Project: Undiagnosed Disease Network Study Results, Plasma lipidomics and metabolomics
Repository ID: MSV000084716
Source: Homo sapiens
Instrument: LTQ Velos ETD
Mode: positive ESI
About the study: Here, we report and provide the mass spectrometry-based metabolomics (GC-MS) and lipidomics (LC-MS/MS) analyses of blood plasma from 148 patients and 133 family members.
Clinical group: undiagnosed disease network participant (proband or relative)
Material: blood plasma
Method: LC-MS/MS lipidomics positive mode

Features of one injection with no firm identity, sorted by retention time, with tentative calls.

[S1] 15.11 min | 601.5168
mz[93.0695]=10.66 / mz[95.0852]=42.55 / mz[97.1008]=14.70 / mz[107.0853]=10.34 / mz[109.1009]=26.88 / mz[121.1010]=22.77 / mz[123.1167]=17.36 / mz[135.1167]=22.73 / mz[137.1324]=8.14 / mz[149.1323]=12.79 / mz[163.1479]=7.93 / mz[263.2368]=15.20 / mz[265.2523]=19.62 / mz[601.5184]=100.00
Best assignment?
Likely formula C39H70O5 ([M+H-H2O]+, ion C39H69O4+).
Peak formulas, by exact mass: 601.5184 C39H69O4+ (precursor) | 265.2523 C18H33O+ | 263.2368 C18H31O+ | 163.1479 C12H19+ | 149.1323 C11H17+ | 137.1324 C10H17+ | 135.1167 C10H15+ | 123.1167 C9H15+ | 121.1010 C9H13+ | 109.1009 C8H13+ | 107.0853 C8H11+ | 97.1008 C7H13+ | 95.0852 C7H11+ | 93.0695 C7H9+

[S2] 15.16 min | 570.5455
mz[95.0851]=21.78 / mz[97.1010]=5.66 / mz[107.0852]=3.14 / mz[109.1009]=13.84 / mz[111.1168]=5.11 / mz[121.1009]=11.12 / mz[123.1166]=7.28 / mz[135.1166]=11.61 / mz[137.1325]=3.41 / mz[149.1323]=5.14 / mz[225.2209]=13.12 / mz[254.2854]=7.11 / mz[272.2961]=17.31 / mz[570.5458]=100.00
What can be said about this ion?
Low-mass fragments fit 149.1323 C11H17+, 137.1325 C10H17+, 135.1166 C10H15+, 123.1166 C9H15+, 121.1009 C9H13+, 111.1168 C8H15+, 109.1009 C8H13+, 107.0852 C8H11+, 97.1010 C7H13+, 95.0851 C7H11+.

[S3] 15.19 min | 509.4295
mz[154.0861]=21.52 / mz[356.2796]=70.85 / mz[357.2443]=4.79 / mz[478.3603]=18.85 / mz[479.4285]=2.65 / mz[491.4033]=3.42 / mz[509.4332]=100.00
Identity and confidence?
[M+H]+ of C30H56N2O4; a weak lead is Bis(1,2,2,6,6-pentamethyl-4-piperidyl) sebacate, CN1C(C)(C)CC(OC(=O)CCCCCCCCC(=O)OC2CC(C)(C)N(C)C(C)(C)C2)CC1(C)C or something close to it.
Candidates for C30H56N2O4 [M+H]+, with the chance of each: Bis(1,2,2,6,6-pentamethyl-4-piperidyl) sebacate, CN1C(C)(C)CC(OC(=O)CCCCCCCCC(=O)OC2CC(C)(C)N(C)C(C)(C)C2)CC1(C)C: 10% | bis(2,2-dimethyl-6-propan-2-ylpiperidin-4-yl) decanedioate, CC(C)C1CC(OC(=O)CCCCCCCCC(=O)OC2CC(C(C)C)NC(C)(C)C2)CC(C)(C)N1: 6% | bis(1,2,2,5,5-pentamethylpiperidin-4-yl) decanedioate, CN1CC(C)(C)C(OC(=O)CCCCCCCCC(=O)OC2CC(C)(C)N(C)CC2(C)C)CC1(C)C: 5% | bis(2,2,7,7-tetramethylazepan-4-yl) decanedioate, CC1(C)CCC(OC(=O)CCCCCCCCC(=O)OC2CCC(C)(C)NC(C)(C)C2)CC(C)(C)N1: 5% | not listed: 74%
Peak formulas, by exact mass: 509.4332 C30H57N2O4+ (precursor) | 356.2796 C20H38NO4+ | 154.0861 C8H12NO2+

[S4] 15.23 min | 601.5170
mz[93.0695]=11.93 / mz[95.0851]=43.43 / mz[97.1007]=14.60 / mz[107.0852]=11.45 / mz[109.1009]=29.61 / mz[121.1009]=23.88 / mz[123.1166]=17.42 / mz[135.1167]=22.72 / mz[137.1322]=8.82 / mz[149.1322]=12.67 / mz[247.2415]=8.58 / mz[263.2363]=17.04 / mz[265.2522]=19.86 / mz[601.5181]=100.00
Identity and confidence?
Likely formula C39H70O5 ([M+H-H2O]+, ion C39H69O4+).
Peak formulas, by exact mass: 601.5181 C39H69O4+ (precursor) | 265.2522 C18H33O+ | 263.2363 C18H31O+ | 247.2415 C18H31+ | 149.1322 C11H17+ | 137.1322 C10H17+ | 135.1167 C10H15+ | 123.1166 C9H15+ | 121.1009 C9H13+ | 109.1009 C8H13+ | 107.0852 C8H11+ | 97.1007 C7H13+ | 95.0851 C7H11+ | 93.0695 C7H9+

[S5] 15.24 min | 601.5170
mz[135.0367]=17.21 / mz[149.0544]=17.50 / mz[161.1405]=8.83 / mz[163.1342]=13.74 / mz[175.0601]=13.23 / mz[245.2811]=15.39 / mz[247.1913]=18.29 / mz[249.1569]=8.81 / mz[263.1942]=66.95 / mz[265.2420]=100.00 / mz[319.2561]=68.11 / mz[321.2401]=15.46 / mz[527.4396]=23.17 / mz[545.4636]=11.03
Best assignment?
Best ion formula, uncertain: C39H69O4+. This scan alone may not settle the call. Some main peaks are unassigned, so the spectrum may be mixed.

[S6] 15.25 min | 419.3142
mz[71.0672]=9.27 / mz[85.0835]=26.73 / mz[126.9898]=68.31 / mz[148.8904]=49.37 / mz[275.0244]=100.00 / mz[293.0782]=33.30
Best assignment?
Best ion formula, uncertain: C26H43O4+. This scan alone may not settle the call. Some main peaks are unassigned, so the spectrum may be mixed.

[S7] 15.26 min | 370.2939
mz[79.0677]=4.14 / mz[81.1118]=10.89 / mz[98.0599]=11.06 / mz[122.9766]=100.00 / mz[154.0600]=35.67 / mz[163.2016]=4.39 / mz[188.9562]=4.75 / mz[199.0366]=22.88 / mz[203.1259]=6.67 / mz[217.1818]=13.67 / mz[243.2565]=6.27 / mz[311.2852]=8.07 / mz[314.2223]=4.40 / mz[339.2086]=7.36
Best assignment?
Best ion formula, uncertain: C21H40NO4+. Some main peaks are unassigned, so the spectrum may be mixed.

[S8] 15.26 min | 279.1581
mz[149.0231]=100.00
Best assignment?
[M+H]+ of C16H22O4; a weak lead is Dibutyl phthalate, CCCCOC(=O)c1ccccc1C(=O)OCCCC or something close to it. Class: Benzene and substituted derivatives.
Candidates for C16H22O4 [M+H]+, with the chance of each: Dibutyl phthalate, CCCCOC(=O)c1ccccc1C(=O)OCCCC: 52% | Diisobutyl phthalate, CC(C)COC(=O)c1ccccc1C(=O)OCC(C)C: 7% | MEHP, CCCCC(CC)COC(=O)c1ccccc1C(=O)O: 5% | not listed: 36%
Peak formulas, by exact mass: 149.0231 C8H5O3+
